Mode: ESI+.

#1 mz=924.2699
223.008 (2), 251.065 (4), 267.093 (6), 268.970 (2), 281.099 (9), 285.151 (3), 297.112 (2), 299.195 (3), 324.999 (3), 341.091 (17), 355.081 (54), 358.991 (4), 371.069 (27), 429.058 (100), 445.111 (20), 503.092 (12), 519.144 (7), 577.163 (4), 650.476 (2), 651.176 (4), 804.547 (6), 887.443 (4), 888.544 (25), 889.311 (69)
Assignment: Reads as siloxane background ion. A better scan would help confirm this. RT 1056 s.

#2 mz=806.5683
184.036 (100, C4H11NO5P+), 621.525 (3), 622.510 (19), 623.488 (7), 626.606 (4), 745.478 (10), 746.513 (90, C43H73NO7P+), 747.482 (31)
Assignment: Tentative composition C46H81NO8P+. RT 1073 s.

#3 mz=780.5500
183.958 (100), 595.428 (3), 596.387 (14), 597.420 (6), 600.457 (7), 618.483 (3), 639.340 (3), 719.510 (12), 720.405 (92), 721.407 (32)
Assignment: Tentative composition C44H79NO8P+. A better scan would help confirm this. Some main peaks are unassigned, so the spectrum may be mixed. RT 1074 s.

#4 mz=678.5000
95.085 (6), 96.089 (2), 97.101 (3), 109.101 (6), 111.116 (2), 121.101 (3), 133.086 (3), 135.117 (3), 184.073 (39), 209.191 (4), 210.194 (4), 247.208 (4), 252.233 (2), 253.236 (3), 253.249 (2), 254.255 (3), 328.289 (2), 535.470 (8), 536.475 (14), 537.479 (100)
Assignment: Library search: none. No confident formula. Fragments with one fitting formula: 109.101 C8H13+, 95.085 C7H11+. RT 1087 s.

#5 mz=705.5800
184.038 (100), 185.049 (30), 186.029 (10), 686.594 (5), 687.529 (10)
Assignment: Tentative composition C40H82O7P+. A better scan would help confirm this. RT 1108 s.

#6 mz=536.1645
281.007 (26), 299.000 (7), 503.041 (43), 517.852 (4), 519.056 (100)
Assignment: Reads as siloxane background ion. A better scan would help confirm this. RT 1121 s.

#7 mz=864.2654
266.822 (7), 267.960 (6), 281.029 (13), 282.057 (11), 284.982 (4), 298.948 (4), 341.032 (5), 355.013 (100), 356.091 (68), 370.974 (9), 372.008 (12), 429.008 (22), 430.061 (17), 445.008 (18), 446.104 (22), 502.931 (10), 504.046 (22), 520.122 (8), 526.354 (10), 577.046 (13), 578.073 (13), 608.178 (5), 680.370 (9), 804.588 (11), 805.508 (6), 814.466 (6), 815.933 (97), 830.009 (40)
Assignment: Reads as siloxane background ion. A better scan would help confirm this. RT 1133 s.

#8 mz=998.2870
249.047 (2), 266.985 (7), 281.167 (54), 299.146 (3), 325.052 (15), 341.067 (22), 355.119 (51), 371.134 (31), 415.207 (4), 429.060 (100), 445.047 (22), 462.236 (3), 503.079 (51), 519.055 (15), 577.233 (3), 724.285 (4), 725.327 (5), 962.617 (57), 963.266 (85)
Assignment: Reads as siloxane background ion. A better scan would help confirm this. RT 1143 s.

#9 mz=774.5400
184.000 (13, C3H7NO6P+), 185.019 (3), 292.269 (2), 385.244 (33), 390.219 (100, C22H33NO3P+), 633.482 (4), 756.507 (13, C45H73O7P+•)
Assignment: Ion formula C45H77NO7P+; adduct and structure open. Likely class: Glycerophospholipids. A better scan would help confirm this. RT 1194 s.

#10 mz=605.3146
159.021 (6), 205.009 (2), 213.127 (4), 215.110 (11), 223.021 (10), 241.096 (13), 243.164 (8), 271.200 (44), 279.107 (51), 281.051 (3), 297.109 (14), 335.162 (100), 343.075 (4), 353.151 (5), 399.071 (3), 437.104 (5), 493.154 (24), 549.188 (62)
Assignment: Ion formula C33H51O6P2+; adduct and structure open. A better scan would help confirm this. RT 1206 s.

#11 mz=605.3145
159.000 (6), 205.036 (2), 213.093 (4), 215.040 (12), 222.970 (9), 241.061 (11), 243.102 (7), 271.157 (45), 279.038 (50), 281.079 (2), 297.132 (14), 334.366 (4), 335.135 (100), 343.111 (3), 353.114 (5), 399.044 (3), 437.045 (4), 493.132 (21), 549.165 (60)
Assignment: Ion formula C33H51O6P2+; adduct and structure open. A better scan would help confirm this. RT 1216 s.

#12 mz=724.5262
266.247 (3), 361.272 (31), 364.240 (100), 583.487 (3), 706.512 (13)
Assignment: Tentative composition C41H75NO7P+. RT 1220 s.

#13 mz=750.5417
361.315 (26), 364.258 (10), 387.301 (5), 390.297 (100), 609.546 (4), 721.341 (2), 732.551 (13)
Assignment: Tentative composition C43H77NO7P+. RT 1228 s.

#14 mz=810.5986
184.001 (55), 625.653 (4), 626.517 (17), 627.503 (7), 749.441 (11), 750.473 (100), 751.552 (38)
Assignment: Tentative composition C46H85NO8P+. Some main peaks are unassigned, so the spectrum may be mixed. RT 1258 s.

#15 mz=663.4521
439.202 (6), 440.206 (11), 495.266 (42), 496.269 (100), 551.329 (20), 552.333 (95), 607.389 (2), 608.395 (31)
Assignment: Likely Tris(2,4-di-tert-butylphenyl)phosphate, CC(C)(C)c1ccc(OP(=O)(Oc2ccc(C(C)(C)C)cc2C(C)(C)C)Oc2ccc(C(C)(C)C)cc2C(C)(C)C)c(C(C)(C)C)c1 (C42H63O4P, [M+H]+). RT 1270 s.

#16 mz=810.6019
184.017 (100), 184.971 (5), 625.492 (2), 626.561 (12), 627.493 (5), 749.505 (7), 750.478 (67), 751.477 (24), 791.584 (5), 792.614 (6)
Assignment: Tentative composition C46H85NO8P+. RT 1275 s.

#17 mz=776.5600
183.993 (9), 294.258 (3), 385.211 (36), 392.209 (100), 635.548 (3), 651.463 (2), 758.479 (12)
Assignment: Ion formula C45H79NO7P+; adduct and structure open. A better scan would help confirm this. RT 1289 s.

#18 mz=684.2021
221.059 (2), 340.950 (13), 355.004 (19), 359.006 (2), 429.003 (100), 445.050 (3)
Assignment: Reads as siloxane background ion. A better scan would help confirm this. RT 1304 s.

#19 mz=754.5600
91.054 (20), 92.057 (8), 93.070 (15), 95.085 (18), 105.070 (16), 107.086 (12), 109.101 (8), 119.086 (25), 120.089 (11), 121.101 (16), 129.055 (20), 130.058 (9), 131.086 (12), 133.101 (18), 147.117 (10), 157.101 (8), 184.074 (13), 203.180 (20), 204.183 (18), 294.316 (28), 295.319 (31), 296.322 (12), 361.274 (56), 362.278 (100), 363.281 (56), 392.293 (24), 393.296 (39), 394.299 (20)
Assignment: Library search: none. No confident formula. Fragments with one fitting formula: 157.101 C12H13+, 147.117 C11H15+, 133.101 C10H13+, 131.086 C10H11+, 129.055 C6H9O3+, 121.101 C9H13+, 119.086 C9H11+, 109.101 C8H13+, 107.086 C8H11+, 105.070 C8H9+, 95.085 C7H11+, 93.070 C7H9+, 91.054 C7H7+. RT 1313 s.

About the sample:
Sample origin: Homo sapiens
Acquired on: LTQ Velos ETD
Preparation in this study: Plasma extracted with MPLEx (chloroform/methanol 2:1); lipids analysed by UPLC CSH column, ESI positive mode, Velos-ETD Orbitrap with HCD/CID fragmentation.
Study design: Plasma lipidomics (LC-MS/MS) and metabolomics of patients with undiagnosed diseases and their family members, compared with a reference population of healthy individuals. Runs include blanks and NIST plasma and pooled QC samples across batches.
This injection: clinical group: undiagnosed disease network participant (proband or relative); method: LC-MS/MS lipidomics, positive mode; material: blood plasma
Project: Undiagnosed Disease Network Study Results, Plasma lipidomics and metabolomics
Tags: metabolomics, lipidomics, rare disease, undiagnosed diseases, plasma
